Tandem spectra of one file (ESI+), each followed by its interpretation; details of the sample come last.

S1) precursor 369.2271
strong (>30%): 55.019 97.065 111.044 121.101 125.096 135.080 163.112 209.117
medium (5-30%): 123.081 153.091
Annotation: Ion C20H33O6+, likely [M+H]+ of C20H32O6; structure open. tR 5.1 min.
Annotated peaks: m/z 55.019 C3H3O+ | m/z 97.065 C6H9O+ | m/z 111.044 C6H7O2+ | m/z 121.101 C9H13+ | m/z 123.081 C8H11O+ | m/z 125.096 C8H13O+ | m/z 135.080 C9H11O+ | m/z 153.091 C9H13O2+ | m/z 163.112 C11H15O+ | m/z 209.117 C12H17O3+

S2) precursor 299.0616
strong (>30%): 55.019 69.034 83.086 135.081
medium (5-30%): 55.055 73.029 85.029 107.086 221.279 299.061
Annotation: Low-mass fragments fit 85.029 C4H5O2+, 83.086 C6H11+, 73.029 C3H5O2+, 55.055 C4H7+. tR 5.1 min.

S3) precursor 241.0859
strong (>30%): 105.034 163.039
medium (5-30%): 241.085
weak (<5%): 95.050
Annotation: Tentatively methyl 4-benzoylbenzoate, COC(=O)c1ccc(C(=O)c2ccccc2)cc1 (C15H12O3, [M+H]+). tR 5.2 min.
Annotated peaks: m/z 105.034 C7H5O+ | m/z 163.039 C9H7O3+ | m/z 241.085 precursor
Chance of each structure for C15H12O3 [M+H]+: methyl 4-benzoylbenzoate, COC(=O)c1ccc(C(=O)c2ccccc2)cc1 51% | Cc1cc2ooc2c(C(=O)c2ccccc2)c1C 3% | not listed 46%

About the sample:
Organisms in the study include: Botrytis cinerea, Bacillus subtilis
MS platform: Q Exactive HF
Study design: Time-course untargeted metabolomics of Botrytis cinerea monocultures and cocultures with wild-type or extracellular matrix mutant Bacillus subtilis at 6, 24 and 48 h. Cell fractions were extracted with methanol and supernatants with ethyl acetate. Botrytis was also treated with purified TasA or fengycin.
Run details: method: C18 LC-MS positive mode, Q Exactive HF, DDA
Title: Botrytis-Bacillus - Interaction
Repository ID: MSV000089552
